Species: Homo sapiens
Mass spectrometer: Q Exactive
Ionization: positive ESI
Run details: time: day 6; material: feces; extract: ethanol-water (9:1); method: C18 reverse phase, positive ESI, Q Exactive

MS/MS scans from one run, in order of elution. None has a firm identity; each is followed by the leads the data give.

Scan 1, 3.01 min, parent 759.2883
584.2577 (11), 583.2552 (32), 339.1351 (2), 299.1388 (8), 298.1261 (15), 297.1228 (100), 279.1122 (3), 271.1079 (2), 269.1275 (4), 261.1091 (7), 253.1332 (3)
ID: Likely formula C39H42N4O12 ([M+H]+, ion C39H43N4O12+). Confidence 0.88.
Assigned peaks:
m/z 261.1091 C10H17N2O6+
m/z 297.1228 C17H17N2O3+
m/z 299.1388 C17H19N2O3+
m/z 583.2552 C33H35N4O6+

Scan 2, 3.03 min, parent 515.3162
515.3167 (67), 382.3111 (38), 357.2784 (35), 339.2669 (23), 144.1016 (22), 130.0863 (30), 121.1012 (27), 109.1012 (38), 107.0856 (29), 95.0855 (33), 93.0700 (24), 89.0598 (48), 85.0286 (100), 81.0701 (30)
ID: Small ions: 121.1012 C9H13+, 109.1012 C8H13+, 107.0856 C8H11+, 95.0855 C7H11+, 93.0700 C7H9+, 89.0598 C4H9O2+, 85.0286 C4H5O2+, 81.0701 C6H9+.

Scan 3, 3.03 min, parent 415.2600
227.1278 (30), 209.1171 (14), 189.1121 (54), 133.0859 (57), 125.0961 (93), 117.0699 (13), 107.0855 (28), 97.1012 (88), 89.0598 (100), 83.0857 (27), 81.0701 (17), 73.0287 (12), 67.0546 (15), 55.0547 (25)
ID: Small ions: 117.0699 C9H9+, 107.0855 C8H11+, 97.1012 C7H13+, 89.0598 C4H9O2+, 83.0857 C6H11+, 81.0701 C6H9+, 73.0287 C3H5O2+, 67.0546 C5H7+, 55.0547 C4H7+. Formula candidates: C22H40O5P+ (score 0.41, explains 100%).

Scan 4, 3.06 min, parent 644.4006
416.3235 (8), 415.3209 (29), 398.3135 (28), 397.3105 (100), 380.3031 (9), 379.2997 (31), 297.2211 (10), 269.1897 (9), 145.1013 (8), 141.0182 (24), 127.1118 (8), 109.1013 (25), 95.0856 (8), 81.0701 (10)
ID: Likely formula C33H54O11 ([M+NH4]+, ion C33H58NO11+).

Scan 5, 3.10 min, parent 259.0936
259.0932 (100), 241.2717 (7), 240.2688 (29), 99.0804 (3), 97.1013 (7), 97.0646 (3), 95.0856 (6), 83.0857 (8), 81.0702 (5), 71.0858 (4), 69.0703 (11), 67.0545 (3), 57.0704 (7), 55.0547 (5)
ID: Likely formula C13H16O4 ([M+Na]+, ion C13H16NaO4+). Confidence 0.84.
Assigned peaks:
m/z 55.0547 C4H7+
m/z 57.0704 C4H9+
m/z 67.0545 C5H7+
m/z 69.0703 C5H9+
m/z 71.0858 C5H11+
m/z 81.0702 C6H9+
m/z 83.0857 C6H11+
m/z 95.0856 C7H11+
m/z 97.0646 C6H9O+
m/z 97.1013 C7H13+
m/z 99.0804 C6H11O+
m/z 259.0932 C13H16NaO4+ (precursor)

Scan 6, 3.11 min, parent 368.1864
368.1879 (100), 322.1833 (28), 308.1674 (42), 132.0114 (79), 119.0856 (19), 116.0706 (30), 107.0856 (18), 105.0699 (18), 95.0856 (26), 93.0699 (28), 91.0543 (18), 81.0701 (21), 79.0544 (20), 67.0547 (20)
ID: Likely formula C19H29NO4S ([M+H]+, ion C19H30NO4S+). Confidence 0.89.
Assigned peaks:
m/z 67.0547 C5H7+
m/z 79.0544 C6H7+
m/z 81.0701 C6H9+
m/z 91.0543 C7H7+
m/z 93.0699 C7H9+
m/z 95.0856 C7H11+
m/z 105.0699 C8H9+
m/z 107.0856 C8H11+
m/z 116.0706 C5H10NO2+
m/z 119.0856 C9H11+
m/z 132.0114 C4H6NO2S+
m/z 308.1674 C17H26NO2S+ loss of C2H4O2
m/z 322.1833 C18H28NO2S+ loss of CH2O2
m/z 368.1879 C19H30NO4S+ (precursor)

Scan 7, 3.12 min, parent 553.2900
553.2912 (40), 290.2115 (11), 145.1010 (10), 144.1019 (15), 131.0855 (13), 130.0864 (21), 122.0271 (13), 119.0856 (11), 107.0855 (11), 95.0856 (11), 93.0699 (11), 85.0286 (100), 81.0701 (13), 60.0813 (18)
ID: Small ions: 145.1010 C11H13+, 131.0855 C10H11+, 119.0856 C9H11+, 107.0855 C8H11+, 95.0856 C7H11+, 93.0699 C7H9+, 85.0286 C4H5O2+, 81.0701 C6H9+, 60.0813 C3H10N+.

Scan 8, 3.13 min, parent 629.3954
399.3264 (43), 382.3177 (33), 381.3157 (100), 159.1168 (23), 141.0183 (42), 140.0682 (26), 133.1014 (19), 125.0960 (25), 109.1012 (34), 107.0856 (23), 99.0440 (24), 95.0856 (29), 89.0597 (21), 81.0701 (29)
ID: Likely formula C33H56O11 ([M+H]+, ion C33H57O11+). Confidence 0.94.
Assigned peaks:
m/z 81.0701 C6H9+
m/z 89.0597 C4H9O2+
m/z 95.0856 C7H11+
m/z 99.0440 C5H7O2+
m/z 107.0856 C8H11+
m/z 109.1012 C8H13+
m/z 125.0960 C8H13O+
m/z 141.0183 C6H5O4+
m/z 159.1168 C12H15+
m/z 399.3264 C27H43O2+

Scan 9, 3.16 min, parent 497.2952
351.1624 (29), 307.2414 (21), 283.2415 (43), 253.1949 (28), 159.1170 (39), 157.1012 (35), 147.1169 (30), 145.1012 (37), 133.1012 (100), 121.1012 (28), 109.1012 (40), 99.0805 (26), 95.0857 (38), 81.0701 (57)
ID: Small ions: 159.1170 C12H15+, 157.1012 C12H13+, 147.1169 C11H15+, 145.1012 C11H13+, 121.1012 C9H13+, 109.1012 C8H13+, 95.0857 C7H11+, 81.0701 C6H9+. Formula candidates: C23H45O11+ (score 0.43, explains 87%).

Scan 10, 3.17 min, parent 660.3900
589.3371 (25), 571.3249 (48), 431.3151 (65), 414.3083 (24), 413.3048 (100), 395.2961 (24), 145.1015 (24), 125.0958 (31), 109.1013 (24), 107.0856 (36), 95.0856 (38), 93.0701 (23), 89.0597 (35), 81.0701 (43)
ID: Small ions: 145.1015 C11H13+, 109.1013 C8H13+, 107.0856 C8H11+, 95.0856 C7H11+, 93.0701 C7H9+, 89.0597 C4H9O2+, 81.0701 C6H9+.

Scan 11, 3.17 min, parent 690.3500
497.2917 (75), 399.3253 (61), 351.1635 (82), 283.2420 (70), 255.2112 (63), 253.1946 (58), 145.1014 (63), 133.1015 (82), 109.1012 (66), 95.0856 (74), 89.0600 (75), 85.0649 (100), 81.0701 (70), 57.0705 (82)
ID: Small ions: 145.1014 C11H13+, 109.1012 C8H13+, 95.0856 C7H11+, 89.0600 C4H9O2+, 81.0701 C6H9+, 57.0705 C4H9+. Formula candidates: C36H52NO12+ (score 0.17, explains 100%).

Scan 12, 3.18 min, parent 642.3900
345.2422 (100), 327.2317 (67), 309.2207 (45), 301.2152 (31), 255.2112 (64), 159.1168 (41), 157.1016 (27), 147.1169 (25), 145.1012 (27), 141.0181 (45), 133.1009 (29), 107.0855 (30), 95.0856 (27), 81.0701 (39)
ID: Small ions: 159.1168 C12H15+, 157.1016 C12H13+, 147.1169 C11H15+, 145.1012 C11H13+, 107.0855 C8H11+, 95.0856 C7H11+, 81.0701 C6H9+.

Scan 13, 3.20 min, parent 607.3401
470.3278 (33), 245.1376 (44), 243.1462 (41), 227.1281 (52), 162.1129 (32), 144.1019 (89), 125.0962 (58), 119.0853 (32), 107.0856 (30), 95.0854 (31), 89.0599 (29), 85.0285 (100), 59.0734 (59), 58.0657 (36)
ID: Small ions: 119.0853 C9H11+, 107.0856 C8H11+, 95.0854 C7H11+, 89.0599 C4H9O2+, 85.0285 C4H5O2+, 58.0657 C3H8N+.

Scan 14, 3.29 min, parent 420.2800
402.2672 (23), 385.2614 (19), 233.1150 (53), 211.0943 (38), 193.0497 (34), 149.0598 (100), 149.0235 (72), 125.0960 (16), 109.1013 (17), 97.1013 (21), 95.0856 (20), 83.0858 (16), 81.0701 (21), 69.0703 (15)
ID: Likely formula C21H41NO5S ([M+H]+, ion C21H42NO5S+). This scan alone may not settle the call. Confidence 0.85.
Assigned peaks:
m/z 69.0703 C5H9+
m/z 81.0701 C6H9+
m/z 83.0858 C6H11+
m/z 95.0856 C7H11+
m/z 97.1013 C7H13+
m/z 109.1013 C8H13+
m/z 125.0960 C8H13O+
m/z 149.0235 C8H5O3+
m/z 149.0598 C9H9O2+
m/z 402.2672 C21H40NO4S+ loss of H2O

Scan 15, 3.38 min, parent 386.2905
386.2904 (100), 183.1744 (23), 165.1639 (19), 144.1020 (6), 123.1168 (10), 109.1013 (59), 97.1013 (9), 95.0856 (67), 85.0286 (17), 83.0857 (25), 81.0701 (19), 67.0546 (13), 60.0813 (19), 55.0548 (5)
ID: Likely formula C21H39NO5 ([M+H]+, ion C21H40NO5+). Confidence 0.84.
Assigned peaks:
m/z 55.0548 C4H7+
m/z 60.0813 C3H10N+
m/z 67.0546 C5H7+
m/z 81.0701 C6H9+
m/z 83.0857 C6H11+
m/z 85.0286 C4H5O2+
m/z 95.0856 C7H11+
m/z 97.1013 C7H13+
m/z 109.1013 C8H13+
m/z 123.1168 C9H15+
m/z 144.1020 C7H14NO2+
m/z 165.1639 C12H21+
m/z 183.1744 C12H23O+
m/z 386.2904 C21H40NO5+ (precursor)

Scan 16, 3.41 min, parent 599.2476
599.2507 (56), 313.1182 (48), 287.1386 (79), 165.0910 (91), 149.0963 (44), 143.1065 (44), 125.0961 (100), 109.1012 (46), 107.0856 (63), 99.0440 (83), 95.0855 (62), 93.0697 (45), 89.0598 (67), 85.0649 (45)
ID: Best ion formula, uncertain: C33H35N4O7+. This scan alone may not settle the call. Confidence 0.69.
Chance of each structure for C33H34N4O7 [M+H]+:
C=CC1=C(C)C(=Cc2[nH]c(C(=O)c3[nH]c(C=C4NC(=O)C(C)=C4C=C)c(C)c3CCC(=O)O)c(CCC(=O)O)c2C)NC1=O: 0.21
none of these: 0.79
Assigned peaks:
m/z 85.0649 C5H9O+
m/z 93.0697 C7H9+
m/z 95.0855 C7H11+
m/z 99.0440 C5H7O2+
m/z 107.0856 C8H11+
m/z 109.1012 C8H13+
m/z 125.0961 C8H13O+
m/z 143.1065 C8H15O2+
m/z 149.0963 C10H13O+
m/z 165.0910 C10H13O2+
m/z 287.1386 C16H19N2O3+
m/z 313.1182 C17H17N2O4+
m/z 599.2507 C33H35N4O7+ (precursor)

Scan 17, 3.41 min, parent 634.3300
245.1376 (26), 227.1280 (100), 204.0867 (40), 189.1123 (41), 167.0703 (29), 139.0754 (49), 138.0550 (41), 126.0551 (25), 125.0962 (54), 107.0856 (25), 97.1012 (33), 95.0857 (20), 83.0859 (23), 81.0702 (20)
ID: Small ions: 107.0856 C8H11+, 97.1012 C7H13+, 95.0857 C7H11+, 83.0859 C6H11+, 81.0702 C6H9+. Formula candidates: C26H52NO16+ (score 0.26, explains 96%).

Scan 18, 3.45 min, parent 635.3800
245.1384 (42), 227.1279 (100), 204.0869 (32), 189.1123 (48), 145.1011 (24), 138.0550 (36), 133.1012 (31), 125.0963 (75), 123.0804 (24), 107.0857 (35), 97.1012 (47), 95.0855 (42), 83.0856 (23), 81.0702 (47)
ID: Small ions: 145.1011 C11H13+, 107.0857 C8H11+, 97.1012 C7H13+, 95.0855 C7H11+, 83.0856 C6H11+, 81.0702 C6H9+.

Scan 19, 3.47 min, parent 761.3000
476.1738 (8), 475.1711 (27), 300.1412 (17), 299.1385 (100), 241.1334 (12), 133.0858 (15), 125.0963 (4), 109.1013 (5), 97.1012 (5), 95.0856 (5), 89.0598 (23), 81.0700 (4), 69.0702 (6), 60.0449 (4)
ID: Tentatively Bilirubin glucuronide, C=CC1=C(C)C(=Cc2[nH]c(Cc3[nH]c(C=C4NC(=O)C(C)=C4C=C)c(C)c3CCC(=O)O)c(CCC(=O)OC3OC(C(=O)O)C(O)C(O)C3O)c2C)NC1=O or a related isomer (C39H44N4O12, [M+H]+). Confidence 0.52.
Chance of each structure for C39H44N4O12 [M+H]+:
Bilirubin glucuronide, C=CC1=C(C)C(=Cc2[nH]c(Cc3[nH]c(C=C4NC(=O)C(C)=C4C=C)c(C)c3CCC(=O)O)c(CCC(=O)OC3OC(C(=O)O)C(O)C(O)C3O)c2C)NC1=O: 0.22
mono(glucosyluronic acid)bilirubin, C=CC1=C(C)C(=Cc2[nH]c(Cc3[nH]c(C=C4NC(=O)C(C)=C4C=C)c(C)c3CCC(=O)OC3OC(C(=O)O)C(O)C(O)C3O)c(CCC(=O)O)c2C)NC1=O: 0.21
C=CC1=C(C)C(=Cc2[nH]c(Cc3[nH]c(C=C4NC(=O)C(C)=C4C=C)c(C)c3CCC(=O)O)c(CCC(=O)OC3C(O)C(O)OC(C(=O)O)C3O)c2C)NC1=O: 0.03
C=CC1=C(C)C(=Cc2[nH]c(Cc3[nH]c(C=C4NC(=O)C(C)=C4C=C)c(C)c3CCC(=O)O)c(CCC(=O)OC3C(O)OC(C(=O)O)C(O)C3O)c2C)NC1=O: 0.03
none of these: 0.51
Assigned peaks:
m/z 60.0449 C2H6NO+
m/z 69.0702 C5H9+
m/z 81.0700 C6H9+
m/z 89.0598 C4H9O2+
m/z 95.0856 C7H11+
m/z 97.1012 C7H13+
m/z 109.1013 C8H13+
m/z 125.0963 C8H13O+
m/z 241.1334 C15H17N2O+
m/z 299.1385 C17H19N2O3+
m/z 475.1711 C23H27N2O9+

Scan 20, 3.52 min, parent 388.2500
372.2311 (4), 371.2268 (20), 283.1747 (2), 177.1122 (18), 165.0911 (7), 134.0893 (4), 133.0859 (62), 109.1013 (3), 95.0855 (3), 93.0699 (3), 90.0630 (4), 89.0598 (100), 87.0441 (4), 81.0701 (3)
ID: Small ions: 89.0598 C4H9O2+. Formula candidates: C20H38NO4S+ (score 0.45, explains 90%).

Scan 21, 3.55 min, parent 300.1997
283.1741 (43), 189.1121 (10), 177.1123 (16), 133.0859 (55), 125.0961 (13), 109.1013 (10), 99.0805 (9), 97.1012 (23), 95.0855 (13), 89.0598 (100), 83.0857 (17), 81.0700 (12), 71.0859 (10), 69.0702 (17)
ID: Best ion formula, uncertain: C12H30NO7+. This ion alone may not settle the call. Confidence 0.52.
Assigned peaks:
m/z 69.0702 C5H9+
m/z 71.0859 C5H11+
m/z 81.0700 C6H9+
m/z 83.0857 C6H11+
m/z 89.0598 C4H9O2+
m/z 95.0855 C7H11+
m/z 97.1012 C7H13+
m/z 99.0805 C6H11O+
m/z 109.1013 C8H13+
m/z 125.0961 C8H13O+
m/z 189.1121 C9H17O4+
m/z 283.1741 C12H27O7+ loss of NH3

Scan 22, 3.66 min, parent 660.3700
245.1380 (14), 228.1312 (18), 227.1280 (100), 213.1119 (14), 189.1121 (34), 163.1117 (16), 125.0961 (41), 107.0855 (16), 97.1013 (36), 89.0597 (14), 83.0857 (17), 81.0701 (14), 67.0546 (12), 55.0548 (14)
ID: Small ions: 107.0855 C8H11+, 97.1013 C7H13+, 89.0597 C4H9O2+, 83.0857 C6H11+, 81.0701 C6H9+, 67.0546 C5H7+, 55.0548 C4H7+. Formula candidates: C43H50NO5+ (score 0.13, explains 95%).

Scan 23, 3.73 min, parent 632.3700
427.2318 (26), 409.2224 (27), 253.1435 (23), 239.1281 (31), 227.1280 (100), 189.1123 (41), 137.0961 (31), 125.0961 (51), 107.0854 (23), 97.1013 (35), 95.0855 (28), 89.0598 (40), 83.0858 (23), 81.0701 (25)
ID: Best ion formula, uncertain: C31H54NO12+. Confidence 0.56.
Assigned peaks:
m/z 81.0701 C6H9+
m/z 83.0858 C6H11+
m/z 89.0598 C4H9O2+
m/z 95.0855 C7H11+
m/z 97.1013 C7H13+
m/z 107.0854 C8H11+
m/z 125.0961 C8H13O+
m/z 137.0961 C9H13O+
m/z 189.1123 C9H17O4+
m/z 227.1280 C12H19O4+
m/z 239.1281 C13H19O4+
m/z 253.1435 C14H21O4+
m/z 409.2224 C22H33O7+
m/z 427.2318 C22H35O8+

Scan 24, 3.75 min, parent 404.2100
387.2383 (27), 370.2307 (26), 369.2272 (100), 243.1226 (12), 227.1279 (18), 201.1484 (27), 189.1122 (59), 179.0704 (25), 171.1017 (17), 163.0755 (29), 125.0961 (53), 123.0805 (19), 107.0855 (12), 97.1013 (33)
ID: Best ion formula, uncertain: C22H30NO6+. This scan alone may not settle the call. Confidence 0.56.
Assigned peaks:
m/z 97.1013 C7H13+
m/z 107.0855 C8H11+
m/z 123.0805 C8H11O+
m/z 125.0961 C8H13O+
m/z 163.0755 C10H11O2+
m/z 171.1017 C9H15O3+
m/z 179.0704 C10H11O3+
m/z 189.1122 C9H17O4+
m/z 201.1484 C11H21O3+
m/z 227.1279 C12H19O4+
m/z 243.1226 C12H19O5+

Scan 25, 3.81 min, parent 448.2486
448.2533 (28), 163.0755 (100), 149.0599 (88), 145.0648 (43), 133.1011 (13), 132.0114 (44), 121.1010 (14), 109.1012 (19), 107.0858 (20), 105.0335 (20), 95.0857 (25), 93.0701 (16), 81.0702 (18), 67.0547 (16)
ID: Small ions: 121.1010 C9H13+, 109.1012 C8H13+, 107.0858 C8H11+, 95.0857 C7H11+, 93.0701 C7H9+, 81.0702 C6H9+, 67.0547 C5H7+.

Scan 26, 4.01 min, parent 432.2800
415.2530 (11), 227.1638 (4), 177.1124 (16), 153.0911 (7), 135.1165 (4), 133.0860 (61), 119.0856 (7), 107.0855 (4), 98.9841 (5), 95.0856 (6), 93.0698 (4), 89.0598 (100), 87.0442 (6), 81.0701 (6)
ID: [M+NH4]+ of C18H38O10, probably Nonaethylene glycol, OCCOCCOCCOCCOCCOCCOCCOCCOCCO. Confidence 0.83.
Chance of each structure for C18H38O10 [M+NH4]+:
Nonaethylene glycol, OCCOCCOCCOCCOCCOCCOCCOCCOCCO: 0.83
none of these: 0.17
Assigned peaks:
m/z 81.0701 C6H9+
m/z 87.0442 C4H7O2+
m/z 89.0598 C4H9O2+ (piece *CCOCCO)
m/z 93.0698 C7H9+
m/z 95.0856 C7H11+
m/z 107.0855 C8H11+
m/z 119.0856 C9H11+
m/z 135.1165 C10H15+
m/z 153.0911 C9H13O2+
m/z 177.1124 C8H17O4+ (piece *CCOCCOCCOCCO)
m/z 227.1638 C13H23O3+
m/z 415.2530 C18H39O10+ loss of NH3

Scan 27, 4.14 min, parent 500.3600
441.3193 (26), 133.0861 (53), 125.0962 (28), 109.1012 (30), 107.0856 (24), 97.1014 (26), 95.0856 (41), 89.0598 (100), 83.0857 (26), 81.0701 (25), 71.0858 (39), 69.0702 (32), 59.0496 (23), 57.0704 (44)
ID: Best ion formula, uncertain: C27H50NO7+. The call may need more than this one scan. Confidence 0.59.
Chance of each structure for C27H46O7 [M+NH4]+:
CC(CCC(=O)OCC(O)CO)C1CCC2C3C(O)CC4CC(O)CCC4(C)C3CC(O)C12C (in silico): 0.07
CC(CCC(=O)OC(CO)CO)C1CCC2C3C(O)CC4CC(O)CCC4(C)C3CC(O)C12C (in silico): 0.04
none of these: 0.89
Assigned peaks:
m/z 57.0704 C4H9+
m/z 59.0496 C3H7O+
m/z 69.0702 C5H9+
m/z 71.0858 C5H11+
m/z 81.0701 C6H9+
m/z 83.0857 C6H11+
m/z 95.0856 C7H11+
m/z 97.1014 C7H13+
m/z 107.0856 C8H11+
m/z 109.1012 C8H13+
m/z 125.0962 C8H13O+
m/z 441.3193 C25H45O6+ loss of C2H5NO

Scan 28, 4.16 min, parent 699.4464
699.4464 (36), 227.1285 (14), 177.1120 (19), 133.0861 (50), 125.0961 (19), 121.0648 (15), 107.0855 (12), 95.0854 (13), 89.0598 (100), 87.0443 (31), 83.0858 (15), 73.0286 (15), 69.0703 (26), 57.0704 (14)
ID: Small ions: 107.0855 C8H11+, 95.0854 C7H11+, 89.0598 C4H9O2+, 87.0443 C4H7O2+, 83.0858 C6H11+, 73.0286 C3H5O2+, 69.0703 C5H9+, 57.0704 C4H9+. Formula candidates: C41H63O9+ (score 0.19, explains 100%).

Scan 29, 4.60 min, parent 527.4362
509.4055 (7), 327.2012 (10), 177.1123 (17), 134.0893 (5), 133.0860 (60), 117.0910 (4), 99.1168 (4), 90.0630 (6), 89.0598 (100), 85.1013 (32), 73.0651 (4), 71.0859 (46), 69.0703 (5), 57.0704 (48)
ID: Likely formula C27H56O8 ([M+NH4]+, ion C27H60NO8+). The selected precursor is its M+1 isotope peak. Confidence 0.70.
